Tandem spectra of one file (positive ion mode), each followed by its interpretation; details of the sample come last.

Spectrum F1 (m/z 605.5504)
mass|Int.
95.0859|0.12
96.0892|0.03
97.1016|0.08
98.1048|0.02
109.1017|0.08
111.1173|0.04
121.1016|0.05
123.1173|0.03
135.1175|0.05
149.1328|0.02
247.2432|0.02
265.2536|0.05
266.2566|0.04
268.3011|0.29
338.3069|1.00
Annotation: Ion formula probably C37H74NaO4+. This ion alone may not settle the call. Observed at 25.4 min.

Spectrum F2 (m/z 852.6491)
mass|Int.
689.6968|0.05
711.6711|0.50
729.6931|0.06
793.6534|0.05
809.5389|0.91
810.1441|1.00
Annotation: Ion formula C47H92NNaO8P+; adduct and structure open. This scan alone may not settle the call. Much of the strong signal is not assigned to this ion. Observed at 25.3 min.

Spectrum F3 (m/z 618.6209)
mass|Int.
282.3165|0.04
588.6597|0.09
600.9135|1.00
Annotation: Ion formula C41H80NO2+; adduct and structure open. This scan alone may not settle the call. Much of the strong signal is not assigned to this ion. Observed at 25.1 min.

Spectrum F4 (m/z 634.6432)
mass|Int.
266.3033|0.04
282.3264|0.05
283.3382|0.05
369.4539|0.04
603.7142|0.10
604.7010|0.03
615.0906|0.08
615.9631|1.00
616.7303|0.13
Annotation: Ion formula probably C42H82NO2+. The selected precursor is its M+2 isotope peak. Observed at 25.5 min.

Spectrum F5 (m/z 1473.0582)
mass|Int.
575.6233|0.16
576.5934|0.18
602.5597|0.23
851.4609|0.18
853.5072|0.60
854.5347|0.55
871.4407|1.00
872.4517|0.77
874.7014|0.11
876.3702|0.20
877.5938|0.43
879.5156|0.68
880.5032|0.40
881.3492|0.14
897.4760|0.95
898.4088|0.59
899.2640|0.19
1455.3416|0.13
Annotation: Ion formula probably C81H152NO17P2+. This scan alone may not settle the call. Much of the strong signal is not assigned to this ion. Observed at 25.6 min.

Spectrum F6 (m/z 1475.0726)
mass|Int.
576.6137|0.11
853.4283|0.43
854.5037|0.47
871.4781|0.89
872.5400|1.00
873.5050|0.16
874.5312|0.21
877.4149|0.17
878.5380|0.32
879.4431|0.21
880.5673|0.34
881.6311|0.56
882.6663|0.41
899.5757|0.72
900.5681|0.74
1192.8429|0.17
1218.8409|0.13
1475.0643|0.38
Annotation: Ion formula probably C81H154NO17P2+. This scan alone may not settle the call. Much of the strong signal is not assigned to this ion. Observed at 25.9 min.

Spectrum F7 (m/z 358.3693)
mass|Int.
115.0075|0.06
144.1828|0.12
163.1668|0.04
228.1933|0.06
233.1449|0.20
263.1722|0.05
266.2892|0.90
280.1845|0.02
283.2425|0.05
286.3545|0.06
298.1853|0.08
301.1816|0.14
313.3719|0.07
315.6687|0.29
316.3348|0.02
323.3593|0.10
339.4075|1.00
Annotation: Ion formula C22H48NO2+; adduct and structure open. This scan alone may not settle the call. Observed at 25.9 min.

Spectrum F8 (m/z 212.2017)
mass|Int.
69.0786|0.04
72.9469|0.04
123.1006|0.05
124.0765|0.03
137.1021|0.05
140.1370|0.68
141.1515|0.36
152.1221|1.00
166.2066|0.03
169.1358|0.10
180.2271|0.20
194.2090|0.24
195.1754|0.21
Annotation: C13H26NO+; most likely C13H25NO as [M+H]+. No structure assigned. Much of the strong signal is not assigned to this ion. Observed at 25.4 min.

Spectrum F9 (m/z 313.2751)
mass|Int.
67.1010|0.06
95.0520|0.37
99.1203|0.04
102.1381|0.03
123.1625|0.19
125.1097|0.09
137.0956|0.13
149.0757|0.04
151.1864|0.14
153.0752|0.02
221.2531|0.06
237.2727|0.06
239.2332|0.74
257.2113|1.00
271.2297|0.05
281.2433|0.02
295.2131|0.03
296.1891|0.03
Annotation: Ion formula probably C19H37O3+. Much of the strong signal is not assigned to this ion. Observed at 25.3 min.

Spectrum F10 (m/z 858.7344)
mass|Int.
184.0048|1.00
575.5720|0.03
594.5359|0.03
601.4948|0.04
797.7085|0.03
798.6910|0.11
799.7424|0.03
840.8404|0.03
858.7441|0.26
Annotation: Ion formula probably C50H101NO7P+. This scan alone may not settle the call. Much of the strong signal is not assigned to this ion. Observed at 25.8 min.

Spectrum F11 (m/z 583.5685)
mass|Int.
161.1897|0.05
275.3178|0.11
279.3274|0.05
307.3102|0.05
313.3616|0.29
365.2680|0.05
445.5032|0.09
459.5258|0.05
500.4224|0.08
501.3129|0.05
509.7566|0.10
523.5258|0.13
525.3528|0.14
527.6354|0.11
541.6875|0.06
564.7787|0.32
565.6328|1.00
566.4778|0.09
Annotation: Ion formula C37H75O4+; adduct and structure open. This scan alone may not settle the call. Much of the strong signal is not assigned to this ion. Observed at 25.3 min.

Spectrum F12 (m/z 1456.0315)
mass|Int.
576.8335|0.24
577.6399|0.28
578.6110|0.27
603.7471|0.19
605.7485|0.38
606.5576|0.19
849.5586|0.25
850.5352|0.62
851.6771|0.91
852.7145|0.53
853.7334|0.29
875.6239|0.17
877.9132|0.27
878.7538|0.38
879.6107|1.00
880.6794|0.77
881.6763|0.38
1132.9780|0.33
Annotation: Ion formula probably C81H149O17P2+. This ion alone may not settle the call. Much of the strong signal is not assigned to this ion. Observed at 25.6 min.

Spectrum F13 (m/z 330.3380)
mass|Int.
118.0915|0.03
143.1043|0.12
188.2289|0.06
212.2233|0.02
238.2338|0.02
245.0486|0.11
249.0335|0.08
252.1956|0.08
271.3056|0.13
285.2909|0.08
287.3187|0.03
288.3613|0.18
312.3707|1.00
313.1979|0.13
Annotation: Ion formula probably C20H44NO2+. Much of the strong signal is not assigned to this ion. Observed at 25.1 min.

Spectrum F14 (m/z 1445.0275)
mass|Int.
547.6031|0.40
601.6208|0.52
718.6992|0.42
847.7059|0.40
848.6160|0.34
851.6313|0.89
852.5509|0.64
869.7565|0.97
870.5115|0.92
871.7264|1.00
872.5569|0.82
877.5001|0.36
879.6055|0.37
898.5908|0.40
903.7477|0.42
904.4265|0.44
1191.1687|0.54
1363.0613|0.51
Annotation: Ion formula probably C79H148NO17P2+. Much of the strong signal is not assigned to this ion. Observed at 25.1 min.

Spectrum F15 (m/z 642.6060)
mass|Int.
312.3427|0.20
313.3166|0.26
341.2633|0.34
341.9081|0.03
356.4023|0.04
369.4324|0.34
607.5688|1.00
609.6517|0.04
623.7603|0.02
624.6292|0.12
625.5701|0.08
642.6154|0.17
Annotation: C39H80NO5+; most likely C39H76O5 as [M+NH4]+. No structure assigned. Observed at 25.3 min.

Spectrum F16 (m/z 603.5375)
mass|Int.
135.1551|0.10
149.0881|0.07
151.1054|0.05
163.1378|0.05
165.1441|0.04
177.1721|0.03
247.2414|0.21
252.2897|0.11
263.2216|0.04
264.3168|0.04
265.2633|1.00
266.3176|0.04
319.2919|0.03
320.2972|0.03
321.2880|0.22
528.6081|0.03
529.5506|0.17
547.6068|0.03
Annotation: Ion formula probably C39H71O4+. Much of the strong signal is not assigned to this ion. Observed at 25.6 min.

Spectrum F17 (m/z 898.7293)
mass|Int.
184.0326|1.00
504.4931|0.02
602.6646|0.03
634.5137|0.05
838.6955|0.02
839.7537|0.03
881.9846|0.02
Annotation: C52H101NO8P+; most likely C52H100NO8P as [M+H]+. No structure assigned. Likely class: Glycerophospholipids. This scan alone may not settle the call. Observed at 25.2 min.

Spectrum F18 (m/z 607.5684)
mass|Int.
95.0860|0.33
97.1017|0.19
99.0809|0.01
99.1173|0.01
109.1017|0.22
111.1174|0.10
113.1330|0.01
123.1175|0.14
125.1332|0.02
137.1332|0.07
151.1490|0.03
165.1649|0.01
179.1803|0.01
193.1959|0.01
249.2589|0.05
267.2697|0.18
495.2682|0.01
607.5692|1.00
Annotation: Ion formula C39H75O4+; adduct and structure open. Likely class: Glycerolipids. Observed at 25.2 min.
Peak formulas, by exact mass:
- 95.0860: C7H11+
- 97.1017: C7H13+
- 109.1017: C8H13+
- 111.1174: C8H15+
- 123.1175: C9H15+
- 125.1332: C9H17+
- 137.1332: C10H17+
- 151.1490: C11H19+
- 165.1649: C12H21+
- 249.2589: C18H33+
- 267.2697: C18H35O+
- 607.5692: C39H75O4+ (precursor)

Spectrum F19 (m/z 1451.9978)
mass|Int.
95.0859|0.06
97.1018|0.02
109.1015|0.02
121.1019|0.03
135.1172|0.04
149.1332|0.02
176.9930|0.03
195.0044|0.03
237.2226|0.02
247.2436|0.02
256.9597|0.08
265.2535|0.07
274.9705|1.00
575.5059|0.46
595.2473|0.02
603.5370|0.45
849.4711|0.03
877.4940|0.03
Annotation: C79H146NaO17P2+; most likely C79H146O17P2 as [M+Na]+. No structure assigned. Observed at 25.5 min.
Peak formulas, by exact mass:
- 95.0859: C7H11+
- 135.1172: C10H15+
- 256.9597: C3H8NaO8P2+
- 265.2535: C18H33O+
- 274.9705: C3H10NaO9P2+

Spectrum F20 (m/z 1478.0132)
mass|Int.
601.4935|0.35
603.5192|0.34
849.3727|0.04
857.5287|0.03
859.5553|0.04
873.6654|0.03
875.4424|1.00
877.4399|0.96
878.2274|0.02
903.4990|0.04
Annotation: Ion formula probably C81H148NaO17P2+. This scan alone may not settle the call. Much of the strong signal is not assigned to this ion. Observed at 25.6 min.

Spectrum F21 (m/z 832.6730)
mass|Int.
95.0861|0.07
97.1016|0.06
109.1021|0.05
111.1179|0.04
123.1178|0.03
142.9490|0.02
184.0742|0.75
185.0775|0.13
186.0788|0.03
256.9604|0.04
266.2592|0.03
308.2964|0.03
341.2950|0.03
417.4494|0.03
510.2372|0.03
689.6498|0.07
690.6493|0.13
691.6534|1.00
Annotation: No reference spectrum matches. No formula scored well. Precursor loses C2H8NO4P to 691.6534. Fragments with one fitting formula: 97.1016 C7H13+, 95.0861 C7H11+. Observed at 25.4 min.

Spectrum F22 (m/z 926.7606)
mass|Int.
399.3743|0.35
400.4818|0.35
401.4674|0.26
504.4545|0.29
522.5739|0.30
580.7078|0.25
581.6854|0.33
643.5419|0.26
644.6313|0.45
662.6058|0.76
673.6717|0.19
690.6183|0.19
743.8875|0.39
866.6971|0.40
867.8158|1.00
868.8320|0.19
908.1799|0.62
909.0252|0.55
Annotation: Ion formula probably C54H105NO8P+. This ion alone may not settle the call. Observed at 25.9 min.

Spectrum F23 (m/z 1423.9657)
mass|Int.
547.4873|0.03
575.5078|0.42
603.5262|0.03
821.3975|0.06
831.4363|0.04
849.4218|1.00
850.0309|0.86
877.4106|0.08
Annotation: Ion formula probably C77H142NaO17P2+. This scan alone may not settle the call. Much of the strong signal is not assigned to this ion. Observed at 25.1 min.

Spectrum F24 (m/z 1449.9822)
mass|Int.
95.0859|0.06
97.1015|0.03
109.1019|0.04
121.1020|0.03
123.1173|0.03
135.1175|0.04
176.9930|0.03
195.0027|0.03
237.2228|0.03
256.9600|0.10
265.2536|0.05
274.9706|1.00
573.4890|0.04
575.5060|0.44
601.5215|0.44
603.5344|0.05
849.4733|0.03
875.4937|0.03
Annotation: Ion formula probably C79H144NaO17P2+. Observed at 25.1 min.
Peak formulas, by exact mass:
- 95.0859: C7H11+
- 256.9600: C3H8NaO8P2+
- 265.2536: C18H33O+
- 274.9706: C3H10NaO9P2+

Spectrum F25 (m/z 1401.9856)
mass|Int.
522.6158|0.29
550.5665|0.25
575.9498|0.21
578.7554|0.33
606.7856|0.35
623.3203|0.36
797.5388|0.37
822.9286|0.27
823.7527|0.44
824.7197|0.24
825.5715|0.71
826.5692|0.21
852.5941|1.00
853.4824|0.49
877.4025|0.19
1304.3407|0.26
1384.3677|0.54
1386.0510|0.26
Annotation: Ion formula probably C77H143O17P2+. This ion alone may not settle the call. Much of the strong signal is not assigned to this ion. Observed at 25.1 min.

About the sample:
Species: Homo sapiens
Mass spectrometer: LTQ Orbitrap Velos
Time: 48 h
Treatment: viral protein NSP6 plasmid
Strain: HEK293T
Material: cells
Study: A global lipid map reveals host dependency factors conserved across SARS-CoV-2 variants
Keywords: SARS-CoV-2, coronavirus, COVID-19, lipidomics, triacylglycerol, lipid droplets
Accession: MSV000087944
